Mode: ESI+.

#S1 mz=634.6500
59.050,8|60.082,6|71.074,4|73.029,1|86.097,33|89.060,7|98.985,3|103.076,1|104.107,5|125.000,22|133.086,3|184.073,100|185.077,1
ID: Small ions: 89.060 C4H9O2+, 86.097 C5H12N+, 60.082 C3H10N+, 59.050 C3H7O+. No formula scored well. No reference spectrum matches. RT 7.6 min.

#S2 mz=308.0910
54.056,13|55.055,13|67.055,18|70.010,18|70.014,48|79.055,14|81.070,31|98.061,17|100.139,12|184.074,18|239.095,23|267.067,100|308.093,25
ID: Small ions: 81.070 C6H9+, 79.055 C6H7+, 67.055 C5H7+, 55.055 C4H7+. No formula scored well. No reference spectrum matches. RT 7.6 min.

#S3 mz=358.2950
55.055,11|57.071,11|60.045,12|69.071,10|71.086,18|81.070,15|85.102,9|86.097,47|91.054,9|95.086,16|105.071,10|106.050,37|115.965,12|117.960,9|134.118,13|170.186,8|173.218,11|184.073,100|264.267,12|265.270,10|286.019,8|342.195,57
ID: Small ions: 134.118 C6H16NO2+, 106.050 C3H8NO3+, 105.071 C8H9+, 95.086 C7H11+, 91.054 C7H7+, 86.097 C5H12N+, 85.102 C6H13+, 81.070 C6H9+, 71.086 C5H11+, 69.071 C5H9+, 60.045 C2H6NO+, 57.071 C4H9+, 55.055 C4H7+. No formula scored well. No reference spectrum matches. RT 7.6 min.

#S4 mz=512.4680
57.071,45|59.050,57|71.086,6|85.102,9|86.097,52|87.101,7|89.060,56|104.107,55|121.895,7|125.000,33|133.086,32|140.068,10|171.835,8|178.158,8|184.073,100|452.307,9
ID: Small ions: 104.107 C5H14NO+, 89.060 C4H9O2+, 86.097 C5H12N+, 85.102 C6H13+, 71.086 C5H11+, 59.050 C3H7O+, 57.071 C4H9+. No formula scored well. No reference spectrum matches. RT 7.6 min.

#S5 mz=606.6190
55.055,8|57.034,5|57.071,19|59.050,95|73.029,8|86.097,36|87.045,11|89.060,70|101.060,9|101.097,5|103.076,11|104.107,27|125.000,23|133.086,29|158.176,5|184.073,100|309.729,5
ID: Small ions: 104.107 C5H14NO+, 89.060 C4H9O2+, 87.045 C4H7O2+, 86.097 C5H12N+, 73.029 C3H5O2+, 59.050 C3H7O+, 57.071 C4H9+, 57.034 C3H5O+, 55.055 C4H7+. No formula scored well. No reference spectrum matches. RT 7.6 min.

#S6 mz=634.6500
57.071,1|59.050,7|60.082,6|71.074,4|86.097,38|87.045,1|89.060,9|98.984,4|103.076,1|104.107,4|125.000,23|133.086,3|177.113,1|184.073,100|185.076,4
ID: Small ions: 89.060 C4H9O2+, 86.097 C5H12N+, 60.082 C3H10N+, 59.050 C3H7O+. No formula scored well. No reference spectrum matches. RT 7.6 min.

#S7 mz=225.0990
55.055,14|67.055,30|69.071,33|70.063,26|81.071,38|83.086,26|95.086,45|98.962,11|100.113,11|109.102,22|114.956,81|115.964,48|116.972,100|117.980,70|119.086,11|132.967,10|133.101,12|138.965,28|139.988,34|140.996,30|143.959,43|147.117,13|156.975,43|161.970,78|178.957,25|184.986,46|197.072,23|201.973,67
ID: Likely inorganic or metal-containing ion. This scan alone may not settle the call. Confidence 0.78. RT 7.6 min.

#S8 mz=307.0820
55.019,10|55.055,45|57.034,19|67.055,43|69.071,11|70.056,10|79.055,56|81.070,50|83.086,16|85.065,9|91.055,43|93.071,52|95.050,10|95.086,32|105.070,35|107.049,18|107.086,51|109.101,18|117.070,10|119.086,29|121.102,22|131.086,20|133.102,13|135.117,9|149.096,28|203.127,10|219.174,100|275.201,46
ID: Small ions: 133.102 C10H13+, 131.086 C10H11+, 121.102 C9H13+, 119.086 C9H11+, 117.070 C9H9+, 109.101 C8H13+, 107.086 C8H11+, 105.070 C8H9+, 95.086 C7H11+, 93.071 C7H9+, 91.055 C7H7+, 83.086 C6H11+, 81.070 C6H9+, 79.055 C6H7+, 69.071 C5H9+, 67.055 C5H7+, 57.034 C3H5O+, 55.055 C4H7+, 55.019 C3H3O+. No formula scored well. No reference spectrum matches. RT 7.6 min.

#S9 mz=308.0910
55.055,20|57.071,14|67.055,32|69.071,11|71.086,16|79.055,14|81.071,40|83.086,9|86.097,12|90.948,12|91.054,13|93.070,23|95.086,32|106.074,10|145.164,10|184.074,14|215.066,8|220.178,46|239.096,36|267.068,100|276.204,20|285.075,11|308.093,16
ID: Small ions: 95.086 C7H11+, 93.070 C7H9+, 91.054 C7H7+, 86.097 C5H12N+, 83.086 C6H11+, 81.071 C6H9+, 79.055 C6H7+, 71.086 C5H11+, 69.071 C5H9+, 67.055 C5H7+, 57.071 C4H9+, 55.055 C4H7+. No formula scored well. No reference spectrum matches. RT 7.6 min.

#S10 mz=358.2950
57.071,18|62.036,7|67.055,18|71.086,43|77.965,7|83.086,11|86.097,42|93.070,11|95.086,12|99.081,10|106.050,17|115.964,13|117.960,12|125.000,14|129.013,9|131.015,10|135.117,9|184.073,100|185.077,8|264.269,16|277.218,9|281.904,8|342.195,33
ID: Small ions: 135.117 C10H15+, 106.050 C3H8NO3+, 95.086 C7H11+, 93.070 C7H9+, 86.097 C5H12N+, 83.086 C6H11+, 71.086 C5H11+, 67.055 C5H7+, 57.071 C4H9+. No formula scored well. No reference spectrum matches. RT 7.6 min.

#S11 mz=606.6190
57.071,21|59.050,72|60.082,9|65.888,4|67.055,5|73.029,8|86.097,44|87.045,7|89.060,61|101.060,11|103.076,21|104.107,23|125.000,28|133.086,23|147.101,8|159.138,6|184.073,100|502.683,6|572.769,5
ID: Small ions: 104.107 C5H14NO+, 89.060 C4H9O2+, 87.045 C4H7O2+, 86.097 C5H12N+, 73.029 C3H5O2+, 67.055 C5H7+, 60.082 C3H10N+, 59.050 C3H7O+, 57.071 C4H9+. No formula scored well. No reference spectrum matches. RT 7.7 min.

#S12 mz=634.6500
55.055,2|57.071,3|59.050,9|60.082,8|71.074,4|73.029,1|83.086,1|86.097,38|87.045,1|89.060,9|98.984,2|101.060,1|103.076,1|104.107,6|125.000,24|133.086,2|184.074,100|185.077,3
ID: Small ions: 104.107 C5H14NO+, 89.060 C4H9O2+, 86.097 C5H12N+, 60.082 C3H10N+, 59.050 C3H7O+. No formula scored well. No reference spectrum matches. RT 7.7 min.

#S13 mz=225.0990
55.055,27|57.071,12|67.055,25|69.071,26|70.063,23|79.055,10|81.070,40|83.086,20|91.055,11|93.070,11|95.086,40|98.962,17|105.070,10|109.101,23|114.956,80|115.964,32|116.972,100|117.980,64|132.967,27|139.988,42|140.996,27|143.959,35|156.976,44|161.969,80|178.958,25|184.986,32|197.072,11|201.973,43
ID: Likely inorganic or metal-containing ion. This scan alone may not settle the call. Confidence 0.78. RT 7.7 min.

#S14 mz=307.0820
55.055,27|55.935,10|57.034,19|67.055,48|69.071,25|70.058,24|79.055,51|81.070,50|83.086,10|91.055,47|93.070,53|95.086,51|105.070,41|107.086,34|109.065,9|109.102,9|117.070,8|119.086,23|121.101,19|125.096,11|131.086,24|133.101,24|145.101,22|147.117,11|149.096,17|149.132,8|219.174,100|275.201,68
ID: Small ions: 147.117 C11H15+, 133.101 C10H13+, 117.070 C9H9+, 109.102 C8H13+, 107.086 C8H11+, 105.070 C8H9+, 95.086 C7H11+, 93.070 C7H9+, 91.055 C7H7+, 83.086 C6H11+, 81.070 C6H9+, 79.055 C6H7+, 69.071 C5H9+, 67.055 C5H7+, 57.034 C3H5O+, 55.055 C4H7+. No formula scored well. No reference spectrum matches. RT 7.7 min.

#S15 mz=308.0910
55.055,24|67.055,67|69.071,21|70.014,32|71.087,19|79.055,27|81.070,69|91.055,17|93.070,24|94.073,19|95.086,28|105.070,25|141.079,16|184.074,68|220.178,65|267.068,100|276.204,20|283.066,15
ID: Candidate ion formulas, none certain: C18H14NO4+, score 0.65; C10H18N3O6S+, score 0.10. Assuming C18H14NO4+: main product ions: 267.068 C16H11O4+, 105.070 C8H9+, 91.055 C7H7+, 79.055 C6H7+, 67.055 C5H7+, 55.055 C4H7+. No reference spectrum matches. RT 7.7 min.

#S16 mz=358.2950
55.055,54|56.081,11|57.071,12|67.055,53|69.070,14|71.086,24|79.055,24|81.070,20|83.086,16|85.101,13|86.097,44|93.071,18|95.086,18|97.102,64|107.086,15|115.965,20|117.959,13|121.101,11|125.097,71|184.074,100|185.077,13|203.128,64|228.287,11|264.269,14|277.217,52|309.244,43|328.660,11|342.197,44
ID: Small ions: 107.086 C8H11+, 97.102 C7H13+, 95.086 C7H11+, 93.071 C7H9+, 86.097 C5H12N+, 85.101 C6H13+, 83.086 C6H11+, 81.070 C6H9+, 79.055 C6H7+, 71.086 C5H11+, 69.070 C5H9+, 67.055 C5H7+, 57.071 C4H9+, 55.055 C4H7+. No formula scored well. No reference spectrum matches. RT 7.7 min.

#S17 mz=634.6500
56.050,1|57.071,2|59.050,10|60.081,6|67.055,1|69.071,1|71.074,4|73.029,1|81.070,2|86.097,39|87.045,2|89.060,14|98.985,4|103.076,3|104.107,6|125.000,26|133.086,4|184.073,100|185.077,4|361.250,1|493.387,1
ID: Small ions: 104.107 C5H14NO+, 89.060 C4H9O2+, 86.097 C5H12N+, 60.081 C3H10N+, 59.050 C3H7O+. No formula scored well. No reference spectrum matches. RT 7.7 min.

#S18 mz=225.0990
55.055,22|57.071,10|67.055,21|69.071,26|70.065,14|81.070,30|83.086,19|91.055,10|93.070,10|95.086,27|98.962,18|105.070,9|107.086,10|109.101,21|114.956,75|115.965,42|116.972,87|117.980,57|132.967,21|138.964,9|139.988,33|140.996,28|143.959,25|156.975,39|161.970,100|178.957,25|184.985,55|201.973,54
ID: Likely inorganic or metal-containing ion. This scan alone may not settle the call. Confidence 0.78. RT 7.7 min.

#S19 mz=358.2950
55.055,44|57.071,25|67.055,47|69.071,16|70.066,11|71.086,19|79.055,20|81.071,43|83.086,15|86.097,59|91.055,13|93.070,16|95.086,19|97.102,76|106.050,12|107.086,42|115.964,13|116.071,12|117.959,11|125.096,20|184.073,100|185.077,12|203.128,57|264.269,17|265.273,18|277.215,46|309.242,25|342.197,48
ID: Small ions: 116.071 C5H10NO2+, 107.086 C8H11+, 106.050 C3H8NO3+, 97.102 C7H13+, 95.086 C7H11+, 93.070 C7H9+, 91.055 C7H7+, 86.097 C5H12N+, 83.086 C6H11+, 81.071 C6H9+, 79.055 C6H7+, 71.086 C5H11+, 70.066 C4H8N+, 69.071 C5H9+, 67.055 C5H7+, 57.071 C4H9+, 55.055 C4H7+. No formula scored well. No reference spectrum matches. RT 7.7 min.

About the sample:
Source: Papio
Mass spectrometer: Q Exactive
Preparation in this study: Baboon blood extracts; polar-C18 column, 12.5 min run, positive mode PRM on Q Exactive Plus.
Sample: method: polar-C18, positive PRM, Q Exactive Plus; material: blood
Study: Massive UTEP BB Pos PRM 04192019
